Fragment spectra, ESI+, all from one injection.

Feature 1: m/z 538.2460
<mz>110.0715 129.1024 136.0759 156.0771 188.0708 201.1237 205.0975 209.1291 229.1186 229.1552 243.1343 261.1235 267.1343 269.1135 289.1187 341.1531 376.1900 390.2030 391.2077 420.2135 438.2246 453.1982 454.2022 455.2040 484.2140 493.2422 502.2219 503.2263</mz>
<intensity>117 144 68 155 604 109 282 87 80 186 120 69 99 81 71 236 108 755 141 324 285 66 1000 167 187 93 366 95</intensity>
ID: Precursor loses 3 H2O to 484.2140. Fragments with one fitting formula: 156.0771 C6H10N3O2+, 136.0759 C8H10NO+, 110.0715 C5H8N3+. Retention time: 60 s.

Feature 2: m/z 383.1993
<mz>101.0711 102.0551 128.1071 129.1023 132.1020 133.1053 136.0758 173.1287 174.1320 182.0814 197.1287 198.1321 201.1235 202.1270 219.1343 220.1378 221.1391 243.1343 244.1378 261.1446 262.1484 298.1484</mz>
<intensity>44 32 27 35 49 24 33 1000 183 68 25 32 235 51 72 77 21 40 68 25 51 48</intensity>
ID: Fragments with one fitting formula: 173.1287 C8H17N2O2+. Formula candidates: C19H31N2O4S+ (score 0.14, explains 92%). Retention time: 66 s.

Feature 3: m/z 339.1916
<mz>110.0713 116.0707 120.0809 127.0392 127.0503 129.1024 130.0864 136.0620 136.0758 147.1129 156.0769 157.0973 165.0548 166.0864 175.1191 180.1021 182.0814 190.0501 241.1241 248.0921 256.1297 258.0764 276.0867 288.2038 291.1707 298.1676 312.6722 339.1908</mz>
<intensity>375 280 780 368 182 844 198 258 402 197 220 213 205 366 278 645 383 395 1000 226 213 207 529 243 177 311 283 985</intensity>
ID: Ion formula C17H27N2O5+; adduct and structure open. Another ion of the same compound would help confirm this. Confidence 0.95. Retention time: 70 s.
Peak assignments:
- 116.0707 C5H10NO2+
- 127.0392 C6H7O3+
- 127.0503 C5H7N2O2+
- 130.0864 C6H12NO2+
- 136.0758 C8H10NO+
- 147.1129 C6H15N2O2+ loss of C11H12O3
- 157.0973 C7H13N2O2+ loss of C10H14O3
- 165.0548 C9H9O3+ loss of C8H18N2O2
- 166.0864 C9H12NO2+ loss of C8H15NO3
- 180.1021 C10H14NO2+ loss of C7H13NO3
- 182.0814 C9H12NO3+ loss of C8H15NO2
- 291.1707 C16H23N2O3+ loss of CH4O2
- 339.1908 C17H27N2O5+ (precursor)

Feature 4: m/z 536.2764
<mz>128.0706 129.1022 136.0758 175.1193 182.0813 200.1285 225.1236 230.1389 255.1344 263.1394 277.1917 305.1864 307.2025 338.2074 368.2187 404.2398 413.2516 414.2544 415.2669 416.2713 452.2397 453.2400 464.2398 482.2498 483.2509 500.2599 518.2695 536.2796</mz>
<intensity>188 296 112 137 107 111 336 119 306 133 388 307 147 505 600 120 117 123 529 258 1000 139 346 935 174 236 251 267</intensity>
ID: Fragments with one fitting formula: 136.0758 C8H10NO+, 128.0706 C6H10NO2+. Retention time: 77 s.

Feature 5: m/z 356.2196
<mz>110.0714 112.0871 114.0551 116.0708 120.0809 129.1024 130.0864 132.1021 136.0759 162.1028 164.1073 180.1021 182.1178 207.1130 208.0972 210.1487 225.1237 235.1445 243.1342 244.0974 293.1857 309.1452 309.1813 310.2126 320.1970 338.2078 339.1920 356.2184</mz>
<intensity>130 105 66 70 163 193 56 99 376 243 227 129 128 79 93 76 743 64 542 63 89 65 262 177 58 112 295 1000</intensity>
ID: Ion C17H30N3O5+, likely [M+H]+ of C17H29N3O5; structure open. Likely class: Carboxylic acids and derivatives. Confidence 0.84. Retention time: 150 s.
Peak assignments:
- 110.0714 C5H8N3+
- 112.0871 C5H10N3+
- 114.0551 C5H8NO2+
- 116.0708 C5H10NO2+
- 130.0864 C6H12NO2+
- 132.1021 C6H14NO2+
- 136.0759 C8H10NO+
- 162.1028 C9H12N3+ loss of C8H18O5
- 164.1073 C10H14NO+ loss of C7H16N2O4
- 180.1021 C10H14NO2+ loss of C7H16N2O3
- 182.1178 C10H16NO2+ loss of C7H14N2O3
- 207.1130 C11H15N2O2+ loss of C6H15NO3
- 208.0972 C11H14NO3+ loss of C6H16N2O2
- 210.1487 C12H20NO2+ loss of C5H10N2O3
- 225.1237 C11H17N2O3+ loss of C6H13NO2
- 235.1445 C13H19N2O2+ loss of C4H11NO3
- 243.1342 C11H19N2O4+ loss of C6H11NO
- 293.1857 C16H25N2O3+ loss of CH5NO2
- 309.1813 C16H25N2O4+ loss of CH5NO
- 310.2126 C16H28N3O3+ loss of CH2O2
- 320.1970 C17H26N3O3+ loss of 2 H2O
- 338.2078 C17H28N3O4+ loss of H2O
- 339.1920 C17H27N2O5+ loss of NH3
- 356.2184 C17H30N3O5+ (precursor)

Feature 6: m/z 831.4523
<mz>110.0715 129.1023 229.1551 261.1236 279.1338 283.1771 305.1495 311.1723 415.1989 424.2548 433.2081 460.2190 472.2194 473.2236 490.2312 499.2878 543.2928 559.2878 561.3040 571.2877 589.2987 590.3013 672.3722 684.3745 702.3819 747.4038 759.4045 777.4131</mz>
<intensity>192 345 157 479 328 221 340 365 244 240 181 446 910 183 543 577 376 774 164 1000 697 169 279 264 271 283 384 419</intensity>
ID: Fragments with one fitting formula: 110.0715 C5H8N3+. Often a marker: 110.0715 (histidine immonium); isomers are possible. Retention time: 161 s.

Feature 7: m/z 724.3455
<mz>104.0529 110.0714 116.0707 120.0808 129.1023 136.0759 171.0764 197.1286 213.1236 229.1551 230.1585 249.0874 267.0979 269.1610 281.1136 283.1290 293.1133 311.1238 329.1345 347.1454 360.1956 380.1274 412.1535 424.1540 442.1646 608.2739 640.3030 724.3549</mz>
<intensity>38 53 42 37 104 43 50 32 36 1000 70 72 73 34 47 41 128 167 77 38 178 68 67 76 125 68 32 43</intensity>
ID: Fragments with one fitting formula: 171.0764 C7H11N2O3+, 110.0714 C5H8N3+. Retention time: 163 s.

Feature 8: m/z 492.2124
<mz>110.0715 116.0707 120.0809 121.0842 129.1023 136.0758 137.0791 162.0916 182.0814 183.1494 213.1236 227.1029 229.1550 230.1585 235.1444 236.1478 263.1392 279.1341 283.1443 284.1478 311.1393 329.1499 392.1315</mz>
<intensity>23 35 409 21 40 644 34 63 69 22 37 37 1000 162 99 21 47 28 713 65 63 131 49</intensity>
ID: [M+H]+ of C27H29N3O6; a weak lead is Tyr-Phe-Tyr, NC(Cc1ccc(O)cc1)C(=O)NC(Cc1ccccc1)C(=O)NC(Cc1ccc(O)cc1)C(=O)O or something close to it. Likely class: Polypeptides. Confidence 0.52. Retention time: 167 s.
Peak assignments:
- 136.0758 C8H10NO+
- 162.0916 C10H12NO+
- 182.0814 C9H12NO3+
- 229.1550 C11H21N2O3+
- 235.1444 C13H19N2O2+
- 263.1392 C14H19N2O3+
- 283.1443 C17H19N2O2+
- 311.1393 C18H19N2O3+ loss of C9H11NO3
- 329.1499 C18H21N2O4+ loss of C9H9NO2
Chance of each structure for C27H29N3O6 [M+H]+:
- Tyr-Phe-Tyr, NC(Cc1ccc(O)cc1)C(=O)NC(Cc1ccccc1)C(=O)NC(Cc1ccc(O)cc1)C(=O)O: 27%
- Phe-Tyr-Tyr, NC(Cc1ccccc1)C(=O)NC(Cc1ccc(O)cc1)C(=O)NC(Cc1ccc(O)cc1)C(=O)O: 9%
- other: 64%

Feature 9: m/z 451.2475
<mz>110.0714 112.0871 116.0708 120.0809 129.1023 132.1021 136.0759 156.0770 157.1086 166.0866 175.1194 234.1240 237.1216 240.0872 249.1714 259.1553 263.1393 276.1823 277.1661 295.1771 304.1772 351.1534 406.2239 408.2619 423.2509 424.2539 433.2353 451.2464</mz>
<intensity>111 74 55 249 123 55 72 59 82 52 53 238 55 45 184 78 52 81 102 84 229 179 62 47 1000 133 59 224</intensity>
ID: Fragments with one fitting formula: 166.0866 C9H12NO2+, 157.1086 C6H13N4O+, 156.0770 C6H10N3O2+, 136.0759 C8H10NO+, 132.1021 C6H14NO2+, 116.0708 C5H10NO2+, 112.0871 C5H10N3+, 110.0714 C5H8N3+. Retention time: 178 s.

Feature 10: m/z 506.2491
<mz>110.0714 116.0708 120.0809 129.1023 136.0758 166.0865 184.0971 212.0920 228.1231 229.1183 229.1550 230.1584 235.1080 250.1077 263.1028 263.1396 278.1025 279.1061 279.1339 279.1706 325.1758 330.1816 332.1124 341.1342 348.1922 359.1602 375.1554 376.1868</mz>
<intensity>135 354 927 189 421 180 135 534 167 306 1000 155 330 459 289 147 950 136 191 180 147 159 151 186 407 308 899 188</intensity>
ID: Fragments with one fitting formula: 136.0758 C8H10NO+, 116.0708 C5H10NO2+, 110.0714 C5H8N3+. Often a marker: 136.0758 (tyrosine immonium); isomers are possible. Formula candidates: C25H36N3O8+ (score 0.13, explains 100%). Retention time: 212 s.

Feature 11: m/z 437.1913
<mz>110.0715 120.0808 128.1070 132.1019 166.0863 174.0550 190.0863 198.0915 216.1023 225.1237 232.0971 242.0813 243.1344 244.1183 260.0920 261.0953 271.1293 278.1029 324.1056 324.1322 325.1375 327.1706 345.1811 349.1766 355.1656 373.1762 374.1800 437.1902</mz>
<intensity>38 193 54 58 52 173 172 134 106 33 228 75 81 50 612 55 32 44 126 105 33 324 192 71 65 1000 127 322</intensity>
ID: Precursor loses CH2O2 + H2O to 373.1762. Fragments with one fitting formula: 132.1019 C6H14NO2+, 128.1070 C7H14NO+. Formula candidates: C21H29N2O8+ (score 0.20, explains 93%). Retention time: 225 s.

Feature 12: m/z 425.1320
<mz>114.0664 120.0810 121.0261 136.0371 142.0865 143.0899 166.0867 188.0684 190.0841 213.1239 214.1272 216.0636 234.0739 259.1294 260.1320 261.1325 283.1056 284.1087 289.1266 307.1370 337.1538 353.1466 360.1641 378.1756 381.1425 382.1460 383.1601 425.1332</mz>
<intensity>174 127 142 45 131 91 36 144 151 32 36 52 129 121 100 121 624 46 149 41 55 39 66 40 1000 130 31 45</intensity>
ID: Ion C20H22N2NaO7+, likely [M+Na]+ of C20H22N2O7; structure open. Confidence 0.90. Retention time: 251 s.
Peak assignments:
- 121.0261 C5H6NaO2+
- 136.0371 C5H7NNaO2+
- 142.0865 C7H12NO2+
- 188.0684 C9H11NNaO2+
- 190.0841 C9H13NNaO2+
- 216.0636 C10H11NNaO3+
- 234.0739 C10H13NNaO4+ loss of C10H9NO3
- 283.1056 C14H16N2NaO3+ loss of C6H6O4
- 381.1425 C19H22N2NaO5+ loss of CO2
- 425.1332 C20H22N2NaO7+ (precursor)

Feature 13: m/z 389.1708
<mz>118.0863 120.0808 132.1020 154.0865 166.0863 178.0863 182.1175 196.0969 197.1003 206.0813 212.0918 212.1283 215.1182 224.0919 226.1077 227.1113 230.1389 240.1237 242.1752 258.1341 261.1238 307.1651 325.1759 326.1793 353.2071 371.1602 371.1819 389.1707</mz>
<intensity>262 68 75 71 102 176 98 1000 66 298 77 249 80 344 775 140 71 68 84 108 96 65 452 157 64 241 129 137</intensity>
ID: Precursor loses H2O to 371.1602. Formula candidates: C20H25N2O6+ (score 0.86, explains 84%). The first would be C20H24N2O6 as [M+H]+. Under C20H25N2O6+: peaks explained: 371.1602 C20H23N2O5+, 307.1651 C16H23N2O4+, 261.1238 C14H17N2O3+, 258.1341 C12H20NO5+, 240.1237 C12H18NO4+, 230.1389 C11H20NO4+, 226.1077 C11H16NO4+, 224.0919 C11H14NO4+, 215.1182 C13H15N2O+, 212.1283 C11H18NO3+, 212.0918 C10H14NO4+, 206.0813 C11H12NO3+, 196.0969 C10H14NO3+, 182.1175 C10H16NO2+, 178.0863 C10H12NO2+, 166.0863 C9H12NO2+, 154.0865 C8H12NO2+, 132.1020 C6H14NO2+, 118.0863 C5H12NO2+. Retention time: 251 s.

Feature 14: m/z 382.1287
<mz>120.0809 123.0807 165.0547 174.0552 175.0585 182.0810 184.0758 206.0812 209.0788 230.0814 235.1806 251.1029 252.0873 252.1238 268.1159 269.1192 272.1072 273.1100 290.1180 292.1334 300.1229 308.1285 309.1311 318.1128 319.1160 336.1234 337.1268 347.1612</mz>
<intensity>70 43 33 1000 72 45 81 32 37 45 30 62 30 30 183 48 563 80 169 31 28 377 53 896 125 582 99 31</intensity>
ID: Best ion formula, uncertain: C21H20NO6+. Confidence 0.81. Retention time: 267 s.
Peak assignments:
- 123.0807 C8H11O+
- 174.0552 C10H8NO2+
- 182.0810 C9H12NO3+
- 184.0758 C12H10NO+ loss of C9H10O5
- 230.0814 C13H12NO3+ loss of C8H8O3
- 272.1072 C19H14NO+ loss of C2H6O5
- 290.1180 C19H16NO2+ loss of C2H4O4
- 308.1285 C19H18NO3+ loss of C2H2O3
- 318.1128 C20H16NO3+ loss of CH2O2 + H2O
- 336.1234 C20H18NO4+ loss of CH2O2

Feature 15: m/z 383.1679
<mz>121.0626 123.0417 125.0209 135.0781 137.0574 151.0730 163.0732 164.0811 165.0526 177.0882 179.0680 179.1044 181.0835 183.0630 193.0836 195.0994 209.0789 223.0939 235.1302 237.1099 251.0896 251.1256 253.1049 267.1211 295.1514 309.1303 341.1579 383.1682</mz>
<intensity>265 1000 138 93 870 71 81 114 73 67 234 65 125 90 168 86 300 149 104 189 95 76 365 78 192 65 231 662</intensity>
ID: Ion C17H28NaO8+, likely [M+Na]+ of C17H28O8; structure open. Confidence 0.82. Retention time: 624 s.
Peak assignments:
- 121.0626 C6H10NaO+
- 123.0417 C5H8NaO2+
- 125.0209 C4H6NaO3+
- 135.0781 C7H12NaO+
- 137.0574 C6H10NaO2+
- 151.0730 C7H12NaO2+
- 163.0732 C8H12NaO2+
- 165.0526 C7H10NaO3+
- 177.0882 C9H14NaO2+
- 179.0680 C8H12NaO3+
- 179.1044 C9H16NaO2+
- 181.0835 C8H14NaO3+
- 183.0630 C7H12NaO4+
- 193.0836 C9H14NaO3+ loss of C8H14O5
- 195.0994 C9H16NaO3+ loss of C8H12O5
- 209.0789 C9H14NaO4+ loss of C8H14O4
- 223.0939 C10H16NaO4+ loss of C7H12O4
- 235.1302 C12H20NaO3+ loss of C5H8O5
- 237.1099 C11H18NaO4+ loss of C6H10O4
- 251.0896 C11H16NaO5+ loss of C6H12O3
- 251.1256 C12H20NaO4+ loss of C5H8O4
- 253.1049 C11H18NaO5+ loss of C6H10O3
- 267.1211 C12H20NaO5+ loss of C5H8O3
- 295.1514 C14H24NaO5+ loss of C3H4O3
- 309.1303 C14H22NaO6+ loss of C3H6O2
- 341.1579 C15H26NaO7+ loss of C2H2O
- 383.1682 C17H28NaO8+ (precursor)

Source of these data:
MS platform: Q Exactive
Extract: methanol-water (1:1)
Run type: medium control
Method: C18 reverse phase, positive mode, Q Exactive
Title: Populus trees 153 microbial isolates
Tags: Populus tree, Plant-microbiome
MassIVE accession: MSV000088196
